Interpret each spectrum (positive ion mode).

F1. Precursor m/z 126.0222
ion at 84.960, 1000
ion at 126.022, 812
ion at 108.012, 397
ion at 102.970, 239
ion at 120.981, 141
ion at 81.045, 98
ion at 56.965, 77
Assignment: The ion is C2H8NO3S+. Some main peaks are unassigned, so the spectrum may be mixed. It comes off at 40 s.

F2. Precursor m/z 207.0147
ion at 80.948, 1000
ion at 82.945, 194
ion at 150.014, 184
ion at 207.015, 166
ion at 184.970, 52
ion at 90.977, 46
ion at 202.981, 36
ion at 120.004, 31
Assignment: Reads as inorganic or metal-containing ion. Confidence 0.80. It comes off at 39 s.

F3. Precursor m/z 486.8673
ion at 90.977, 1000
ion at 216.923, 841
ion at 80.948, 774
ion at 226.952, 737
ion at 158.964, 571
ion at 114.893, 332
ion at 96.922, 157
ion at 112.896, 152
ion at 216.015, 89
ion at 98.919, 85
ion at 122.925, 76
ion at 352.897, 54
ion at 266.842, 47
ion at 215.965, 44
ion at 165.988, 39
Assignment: Reads as inorganic or metal-containing ion. Confidence 0.80. It comes off at 37 s.

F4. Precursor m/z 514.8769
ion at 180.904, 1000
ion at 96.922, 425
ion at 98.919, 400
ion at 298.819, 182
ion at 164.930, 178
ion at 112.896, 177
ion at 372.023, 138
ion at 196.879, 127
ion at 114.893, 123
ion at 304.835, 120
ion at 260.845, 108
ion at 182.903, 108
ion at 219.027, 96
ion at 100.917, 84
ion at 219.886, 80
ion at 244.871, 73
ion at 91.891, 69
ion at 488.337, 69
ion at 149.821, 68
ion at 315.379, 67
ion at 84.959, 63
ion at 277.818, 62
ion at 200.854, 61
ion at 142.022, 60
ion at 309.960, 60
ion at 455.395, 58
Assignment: Reads as inorganic or metal-containing ion. Confidence 0.80. It comes off at 39 s.

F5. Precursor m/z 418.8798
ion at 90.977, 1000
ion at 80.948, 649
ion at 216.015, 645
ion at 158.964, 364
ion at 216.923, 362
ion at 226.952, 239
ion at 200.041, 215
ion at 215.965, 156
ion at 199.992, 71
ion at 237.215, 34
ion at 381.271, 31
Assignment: Reads as inorganic or metal-containing ion. Confidence 0.80. It comes off at 36 s.

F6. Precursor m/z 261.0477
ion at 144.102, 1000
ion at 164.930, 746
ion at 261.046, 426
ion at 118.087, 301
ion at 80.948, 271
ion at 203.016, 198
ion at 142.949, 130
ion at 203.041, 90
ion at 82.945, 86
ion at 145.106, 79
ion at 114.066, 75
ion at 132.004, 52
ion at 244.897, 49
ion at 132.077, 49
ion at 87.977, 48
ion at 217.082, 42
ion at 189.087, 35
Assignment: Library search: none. No confident formula. It comes off at 40 s.

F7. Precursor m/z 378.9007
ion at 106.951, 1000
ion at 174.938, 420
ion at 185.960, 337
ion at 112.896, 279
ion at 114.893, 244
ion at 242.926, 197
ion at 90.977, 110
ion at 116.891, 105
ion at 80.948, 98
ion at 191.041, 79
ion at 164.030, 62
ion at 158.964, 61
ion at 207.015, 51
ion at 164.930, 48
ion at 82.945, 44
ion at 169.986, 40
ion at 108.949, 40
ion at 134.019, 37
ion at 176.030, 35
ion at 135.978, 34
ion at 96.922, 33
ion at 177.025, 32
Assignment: Reads as inorganic or metal-containing ion. Confidence 0.80. It comes off at 37 s.

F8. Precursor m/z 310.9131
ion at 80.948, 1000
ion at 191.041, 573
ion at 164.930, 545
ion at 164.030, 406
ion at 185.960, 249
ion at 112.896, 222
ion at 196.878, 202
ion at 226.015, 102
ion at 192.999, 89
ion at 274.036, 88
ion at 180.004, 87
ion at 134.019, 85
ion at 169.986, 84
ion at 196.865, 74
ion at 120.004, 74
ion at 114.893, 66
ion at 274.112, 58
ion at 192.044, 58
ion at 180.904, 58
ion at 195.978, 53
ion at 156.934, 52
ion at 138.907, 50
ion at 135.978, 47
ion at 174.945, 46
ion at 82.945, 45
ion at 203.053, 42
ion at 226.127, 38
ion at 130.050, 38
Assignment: Reads as inorganic or metal-containing ion. A better scan would help confirm this. Confidence 0.78. It comes off at 37 s.

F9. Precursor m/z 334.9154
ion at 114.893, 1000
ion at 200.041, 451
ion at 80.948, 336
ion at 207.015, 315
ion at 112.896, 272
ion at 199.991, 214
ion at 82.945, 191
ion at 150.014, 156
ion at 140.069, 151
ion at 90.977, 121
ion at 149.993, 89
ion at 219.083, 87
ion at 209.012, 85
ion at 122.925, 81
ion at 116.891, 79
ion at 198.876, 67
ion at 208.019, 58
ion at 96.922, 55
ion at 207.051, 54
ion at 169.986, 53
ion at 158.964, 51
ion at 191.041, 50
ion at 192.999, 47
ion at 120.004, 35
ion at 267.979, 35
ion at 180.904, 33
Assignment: Reads as inorganic or metal-containing ion. A better scan would help confirm this. Confidence 0.78. It comes off at 37 s.

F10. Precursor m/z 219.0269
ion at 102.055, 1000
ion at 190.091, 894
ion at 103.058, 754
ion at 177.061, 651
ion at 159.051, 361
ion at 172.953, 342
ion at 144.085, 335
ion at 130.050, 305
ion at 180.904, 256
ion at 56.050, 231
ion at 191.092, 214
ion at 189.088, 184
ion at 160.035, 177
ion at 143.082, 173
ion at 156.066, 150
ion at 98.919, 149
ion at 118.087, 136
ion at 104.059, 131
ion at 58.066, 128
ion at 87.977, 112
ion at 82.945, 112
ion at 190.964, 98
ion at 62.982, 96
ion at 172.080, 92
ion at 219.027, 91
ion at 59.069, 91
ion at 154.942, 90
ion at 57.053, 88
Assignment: Reads as inorganic or metal-containing ion. A better scan would help confirm this. Confidence 0.78. It comes off at 39 s.

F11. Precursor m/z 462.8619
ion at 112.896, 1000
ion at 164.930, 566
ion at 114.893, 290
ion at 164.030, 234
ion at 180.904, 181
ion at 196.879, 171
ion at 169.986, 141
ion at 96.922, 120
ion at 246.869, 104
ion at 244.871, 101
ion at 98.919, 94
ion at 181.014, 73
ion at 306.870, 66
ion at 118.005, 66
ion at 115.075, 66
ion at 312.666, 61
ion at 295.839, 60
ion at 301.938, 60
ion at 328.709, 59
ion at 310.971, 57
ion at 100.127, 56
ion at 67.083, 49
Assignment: Reads as inorganic or metal-containing ion. Confidence 0.80. It comes off at 38 s.

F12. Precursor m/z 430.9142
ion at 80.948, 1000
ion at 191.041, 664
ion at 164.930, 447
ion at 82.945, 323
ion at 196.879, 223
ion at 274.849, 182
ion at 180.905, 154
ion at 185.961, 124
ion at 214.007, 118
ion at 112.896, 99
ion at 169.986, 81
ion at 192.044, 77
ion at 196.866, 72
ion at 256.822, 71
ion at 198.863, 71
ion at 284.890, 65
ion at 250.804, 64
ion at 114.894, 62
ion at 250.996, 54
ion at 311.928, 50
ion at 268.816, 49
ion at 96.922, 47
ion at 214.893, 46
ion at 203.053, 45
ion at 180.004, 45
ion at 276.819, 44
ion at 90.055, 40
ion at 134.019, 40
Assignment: Reads as inorganic or metal-containing ion. Confidence 0.80. It comes off at 38 s.

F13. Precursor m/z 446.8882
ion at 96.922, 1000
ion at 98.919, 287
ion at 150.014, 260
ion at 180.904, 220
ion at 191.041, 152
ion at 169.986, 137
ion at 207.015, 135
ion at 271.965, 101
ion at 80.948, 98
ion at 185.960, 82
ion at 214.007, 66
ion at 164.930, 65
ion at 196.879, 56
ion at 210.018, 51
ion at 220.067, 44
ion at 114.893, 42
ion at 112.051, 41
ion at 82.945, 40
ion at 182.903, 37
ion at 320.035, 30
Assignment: Reads as inorganic or metal-containing ion. Confidence 0.80. It comes off at 38 s.

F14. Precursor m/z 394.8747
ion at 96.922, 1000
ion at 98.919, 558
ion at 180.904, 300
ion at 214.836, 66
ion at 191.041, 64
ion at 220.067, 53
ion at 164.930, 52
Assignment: Reads as inorganic or metal-containing ion. Confidence 0.80. It comes off at 38 s.

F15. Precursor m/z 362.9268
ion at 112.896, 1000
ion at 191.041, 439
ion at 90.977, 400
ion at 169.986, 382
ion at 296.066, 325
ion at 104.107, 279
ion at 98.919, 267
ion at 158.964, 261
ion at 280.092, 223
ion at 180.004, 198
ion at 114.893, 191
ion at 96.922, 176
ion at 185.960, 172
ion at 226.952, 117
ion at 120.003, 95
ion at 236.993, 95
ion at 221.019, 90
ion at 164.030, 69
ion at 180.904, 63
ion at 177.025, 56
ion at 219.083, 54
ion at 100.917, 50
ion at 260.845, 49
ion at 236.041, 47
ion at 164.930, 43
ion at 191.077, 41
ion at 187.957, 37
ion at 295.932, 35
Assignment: Reads as inorganic or metal-containing ion. Confidence 0.80. It comes off at 37 s.

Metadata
Organism: Rattus norvegicus
Acquired on: Q Exactive
Sample: sex: female
Data set: Nicotine Feeding Response Metabolomics
